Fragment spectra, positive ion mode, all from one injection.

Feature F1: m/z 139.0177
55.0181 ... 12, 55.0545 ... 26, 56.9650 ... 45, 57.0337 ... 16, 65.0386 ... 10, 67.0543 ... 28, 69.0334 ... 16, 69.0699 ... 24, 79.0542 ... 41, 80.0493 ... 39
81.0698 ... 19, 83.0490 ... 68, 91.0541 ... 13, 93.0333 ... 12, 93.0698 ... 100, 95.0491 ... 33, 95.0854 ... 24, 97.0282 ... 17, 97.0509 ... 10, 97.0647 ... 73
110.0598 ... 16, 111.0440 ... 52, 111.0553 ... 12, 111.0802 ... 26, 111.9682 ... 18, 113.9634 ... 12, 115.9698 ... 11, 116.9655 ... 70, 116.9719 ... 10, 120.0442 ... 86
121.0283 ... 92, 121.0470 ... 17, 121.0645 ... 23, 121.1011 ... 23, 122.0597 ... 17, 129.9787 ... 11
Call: Low-mass fragments fit 65.0386 C5H5+, 57.0337 C3H5O+, 55.0545 C4H7+. Formula: undetermined. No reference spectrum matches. RT = 96 s

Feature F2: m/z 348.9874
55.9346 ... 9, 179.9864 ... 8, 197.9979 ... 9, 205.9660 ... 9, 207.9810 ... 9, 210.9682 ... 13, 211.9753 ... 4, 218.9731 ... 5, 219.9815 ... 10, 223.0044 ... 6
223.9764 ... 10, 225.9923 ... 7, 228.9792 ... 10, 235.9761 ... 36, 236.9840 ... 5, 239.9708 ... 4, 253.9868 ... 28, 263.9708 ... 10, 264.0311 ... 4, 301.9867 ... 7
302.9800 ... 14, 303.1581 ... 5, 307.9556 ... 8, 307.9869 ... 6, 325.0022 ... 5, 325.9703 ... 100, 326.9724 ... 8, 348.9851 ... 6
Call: Likely inorganic or metal-containing ion. RT = 96 s

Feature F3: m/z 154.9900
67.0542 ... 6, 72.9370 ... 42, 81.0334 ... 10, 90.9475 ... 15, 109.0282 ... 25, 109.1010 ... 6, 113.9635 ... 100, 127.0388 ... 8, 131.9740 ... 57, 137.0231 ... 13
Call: Probably not a sample metabolite as such: iron adduct ion, FeC4H7N2O+. RT = 97 s

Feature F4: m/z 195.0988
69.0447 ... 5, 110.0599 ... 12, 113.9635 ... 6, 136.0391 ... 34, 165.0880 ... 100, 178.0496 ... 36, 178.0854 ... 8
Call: Best ion formula, uncertain: C9H16NaO3+. A better scan would help confirm this. RT = 89 s.
Peak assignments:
- m/z 165.0880 C8H14NaO2+ loss of CH2O

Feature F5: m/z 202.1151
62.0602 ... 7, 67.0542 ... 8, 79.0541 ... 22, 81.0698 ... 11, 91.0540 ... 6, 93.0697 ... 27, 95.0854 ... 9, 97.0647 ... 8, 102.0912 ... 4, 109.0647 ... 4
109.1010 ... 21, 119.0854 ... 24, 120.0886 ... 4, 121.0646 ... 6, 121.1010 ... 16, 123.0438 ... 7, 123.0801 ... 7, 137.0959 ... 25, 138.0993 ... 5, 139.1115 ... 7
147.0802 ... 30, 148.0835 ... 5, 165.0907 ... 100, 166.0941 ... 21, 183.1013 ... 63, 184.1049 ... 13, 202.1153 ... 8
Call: C10H17O4+; most likely C10H16O4 as [M+H]+. No structure assigned. What was isolated is the M+1 isotope of that ion. RT = 95 s

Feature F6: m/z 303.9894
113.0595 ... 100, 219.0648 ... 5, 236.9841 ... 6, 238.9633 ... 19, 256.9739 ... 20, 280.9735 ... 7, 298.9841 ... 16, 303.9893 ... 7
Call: Best ion formula, uncertain: C13H9Cl2NNaO2+. This ion alone may not settle the call. RT = 93 s

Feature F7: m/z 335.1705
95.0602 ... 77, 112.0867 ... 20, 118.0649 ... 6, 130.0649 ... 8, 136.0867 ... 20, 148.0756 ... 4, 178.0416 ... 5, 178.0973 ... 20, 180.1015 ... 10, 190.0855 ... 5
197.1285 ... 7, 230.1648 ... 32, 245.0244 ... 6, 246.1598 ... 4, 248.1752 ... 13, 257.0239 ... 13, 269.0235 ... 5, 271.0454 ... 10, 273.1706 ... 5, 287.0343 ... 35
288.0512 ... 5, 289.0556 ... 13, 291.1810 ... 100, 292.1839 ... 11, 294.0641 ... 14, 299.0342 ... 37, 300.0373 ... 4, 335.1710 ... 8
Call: Mass differences fit CO2 to 291.1810. Low-mass fragments fit 136.0867 C7H10N3+, 130.0649 C9H8N+, 118.0649 C8H8N+, 112.0867 C5H10N3+, 95.0602 C5H7N2+. Formula: undetermined. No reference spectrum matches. RT = 91 s

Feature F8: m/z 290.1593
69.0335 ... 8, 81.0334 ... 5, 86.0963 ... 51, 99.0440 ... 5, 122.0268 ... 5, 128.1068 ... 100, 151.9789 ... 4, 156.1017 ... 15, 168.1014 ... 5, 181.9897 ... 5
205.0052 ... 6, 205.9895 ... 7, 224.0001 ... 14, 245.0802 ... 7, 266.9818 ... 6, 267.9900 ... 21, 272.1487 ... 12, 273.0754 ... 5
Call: C13H24NO6+; most likely C13H23NO6 as [M+H]+. No structure assigned. RT = 90 s.
Peak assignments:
- m/z 272.1487 C13H22NO5+ loss of H2O
- m/z 168.1014 C9H14NO2+
- m/z 156.1017 C8H14NO2+
- m/z 128.1068 C7H14NO+
- m/z 99.0440 C5H7O2+
- m/z 86.0963 C5H12N+
- m/z 81.0334 C5H5O+
- m/z 69.0335 C4H5O+

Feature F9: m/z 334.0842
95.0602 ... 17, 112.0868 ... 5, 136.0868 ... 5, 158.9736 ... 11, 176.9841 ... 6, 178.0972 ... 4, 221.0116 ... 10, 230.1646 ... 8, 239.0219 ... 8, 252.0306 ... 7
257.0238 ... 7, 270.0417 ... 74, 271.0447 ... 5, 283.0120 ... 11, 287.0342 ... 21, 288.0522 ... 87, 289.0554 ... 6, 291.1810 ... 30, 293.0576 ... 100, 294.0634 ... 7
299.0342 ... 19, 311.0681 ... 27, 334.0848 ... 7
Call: Low-mass fragments fit 112.0868 C5H10N3+, 95.0602 C5H7N2+. Formula: undetermined. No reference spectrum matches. RT = 96 s

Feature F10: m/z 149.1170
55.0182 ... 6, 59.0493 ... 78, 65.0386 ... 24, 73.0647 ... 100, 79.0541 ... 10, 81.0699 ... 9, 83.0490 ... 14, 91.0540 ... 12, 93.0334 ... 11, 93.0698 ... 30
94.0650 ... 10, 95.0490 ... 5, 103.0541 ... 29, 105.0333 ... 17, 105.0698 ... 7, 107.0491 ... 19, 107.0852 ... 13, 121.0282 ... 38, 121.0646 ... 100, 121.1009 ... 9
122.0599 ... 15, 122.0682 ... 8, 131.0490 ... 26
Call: C7H17O3+; most likely C7H16O3 as [M+H]+. No structure assigned. RT = 93 s

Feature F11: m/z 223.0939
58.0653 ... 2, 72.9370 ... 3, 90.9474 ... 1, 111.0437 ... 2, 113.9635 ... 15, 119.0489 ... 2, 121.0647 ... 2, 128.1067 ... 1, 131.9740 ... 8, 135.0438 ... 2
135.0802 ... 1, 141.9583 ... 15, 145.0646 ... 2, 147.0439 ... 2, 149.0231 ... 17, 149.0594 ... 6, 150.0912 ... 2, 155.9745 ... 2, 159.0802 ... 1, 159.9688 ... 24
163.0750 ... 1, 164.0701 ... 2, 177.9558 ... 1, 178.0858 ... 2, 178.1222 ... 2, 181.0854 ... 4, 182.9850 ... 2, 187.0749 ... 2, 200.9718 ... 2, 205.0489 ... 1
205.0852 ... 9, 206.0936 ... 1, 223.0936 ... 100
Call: Best ion formula, uncertain: C10H16NaO4+. This ion alone may not settle the call. RT = 92 s

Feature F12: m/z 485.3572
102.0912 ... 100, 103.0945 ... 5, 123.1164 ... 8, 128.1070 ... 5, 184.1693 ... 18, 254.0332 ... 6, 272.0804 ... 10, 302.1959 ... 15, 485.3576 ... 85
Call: [M+H]+ of C26H48N2O6, probably CC1(C)CC(OC(=O)CCC(=O)OC2CC(C)(C)N(CCO)C(C)(C)C2)CC(C)(C)N1CCO. Likely class: Piperidines. RT = 93 s.
Peak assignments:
- m/z 485.3576 C26H49N2O6+ (precursor)
- m/z 302.1959 C15H28NO5+
- m/z 184.1693 C11H22NO+
- m/z 128.1070 C7H14NO+
- m/z 123.1164 C9H15+
- m/z 102.0912 C5H12NO+
Chance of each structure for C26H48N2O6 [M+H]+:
- CC1(C)CC(OC(=O)CCC(=O)OC2CC(C)(C)N(CCO)C(C)(C)C2)CC(C)(C)N1CCO 0.71
- CCON1C(C)(C)CC(OC(=O)CCC(=O)OC2CC(C)(C)N(OCC)C(C)(C)C2)CC1(C)C 0.04
- something else 0.25

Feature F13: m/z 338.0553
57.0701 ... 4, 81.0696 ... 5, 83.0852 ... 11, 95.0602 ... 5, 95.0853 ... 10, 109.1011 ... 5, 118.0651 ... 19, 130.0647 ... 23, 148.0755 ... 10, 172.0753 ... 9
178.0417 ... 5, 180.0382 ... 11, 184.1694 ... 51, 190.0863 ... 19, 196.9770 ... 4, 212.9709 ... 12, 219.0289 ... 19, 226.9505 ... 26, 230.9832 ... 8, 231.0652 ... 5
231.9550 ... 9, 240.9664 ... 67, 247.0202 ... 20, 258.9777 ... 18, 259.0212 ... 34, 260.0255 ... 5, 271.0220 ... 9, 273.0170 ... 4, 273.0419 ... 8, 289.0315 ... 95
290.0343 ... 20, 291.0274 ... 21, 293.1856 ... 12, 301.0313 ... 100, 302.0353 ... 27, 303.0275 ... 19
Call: Likely inorganic or metal-containing ion. A better scan would help confirm this. RT = 93 s

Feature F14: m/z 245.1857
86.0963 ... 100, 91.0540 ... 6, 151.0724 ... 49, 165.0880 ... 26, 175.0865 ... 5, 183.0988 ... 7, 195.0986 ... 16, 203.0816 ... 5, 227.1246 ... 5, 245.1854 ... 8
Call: [M+H]+ of C12H24N2O3; a weak lead is H-Leu-Ile-OH, CCC(C)C(NC(=O)C(N)CC(C)C)C(=O)O or something close to it. Likely class: Carboxylic acids and derivatives. RT = 91 s.
Peak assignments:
- m/z 245.1854 C12H25N2O3+ (precursor)
- m/z 91.0540 C7H7+
- m/z 86.0963 C5H12N+
Chance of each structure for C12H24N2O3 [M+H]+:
- Isoleucylisoleucine, CCC(C)C(N)C(=O)NC(C(=O)O)C(C)CC 0.09
- H-Leu-Ile-OH, CCC(C)C(NC(=O)C(N)CC(C)C)C(=O)O 0.08
- Leucylleucine, CC(C)CC(N)C(=O)NC(CC(C)C)C(=O)O 0.07
- H-Ile-Leu-OH, CCC(C)C(N)C(=O)NC(CC(C)C)C(=O)O 0.05
- something else 0.71

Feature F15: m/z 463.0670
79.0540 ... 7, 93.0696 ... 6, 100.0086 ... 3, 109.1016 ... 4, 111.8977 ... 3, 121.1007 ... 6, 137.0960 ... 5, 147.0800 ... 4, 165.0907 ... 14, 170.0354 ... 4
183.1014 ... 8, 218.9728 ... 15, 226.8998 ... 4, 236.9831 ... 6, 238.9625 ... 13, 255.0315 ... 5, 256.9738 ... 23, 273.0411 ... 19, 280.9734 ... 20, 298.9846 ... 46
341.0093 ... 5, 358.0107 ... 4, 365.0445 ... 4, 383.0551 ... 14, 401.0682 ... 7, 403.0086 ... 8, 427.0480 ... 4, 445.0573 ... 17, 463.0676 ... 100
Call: Mass differences fit H2O to 445.0573. Low-mass fragments fit 137.0960 C9H13O+, 121.1007 C9H13+, 109.1016 C8H13+, 93.0696 C7H9+, 79.0540 C6H7+. Candidate ion formulas, none certain: C15H20N4O9PS+, score 0.13. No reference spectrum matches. RT = 95 s

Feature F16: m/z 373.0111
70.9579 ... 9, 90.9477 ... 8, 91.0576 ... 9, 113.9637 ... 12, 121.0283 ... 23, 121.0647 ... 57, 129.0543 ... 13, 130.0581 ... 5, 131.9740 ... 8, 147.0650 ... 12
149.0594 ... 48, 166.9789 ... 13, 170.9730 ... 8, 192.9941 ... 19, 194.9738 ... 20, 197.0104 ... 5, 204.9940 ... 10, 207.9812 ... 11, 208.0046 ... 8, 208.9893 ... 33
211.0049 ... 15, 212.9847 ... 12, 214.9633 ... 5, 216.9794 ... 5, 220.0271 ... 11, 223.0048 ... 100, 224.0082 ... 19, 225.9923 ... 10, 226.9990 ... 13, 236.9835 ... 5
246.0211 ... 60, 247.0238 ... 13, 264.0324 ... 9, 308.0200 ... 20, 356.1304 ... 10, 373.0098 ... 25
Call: Low-mass fragments fit 147.0650 C6H11O4+, 129.0543 C6H9O3+, 121.0647 C8H9O+. Formula: undetermined. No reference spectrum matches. RT = 91 s

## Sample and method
Source: Alternaria
Mass spectrometer: Q Exactive
Study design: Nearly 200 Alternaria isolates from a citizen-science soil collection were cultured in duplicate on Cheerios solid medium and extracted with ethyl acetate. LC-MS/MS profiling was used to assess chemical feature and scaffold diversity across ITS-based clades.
Sample metadata: method: C18 reverse phase, positive ESI, Q Exactive; material: fungal culture extract; time: 3 weeks; extract: ethyl acetate
Project: Chemical and Genetic Fungal Diversity
Repository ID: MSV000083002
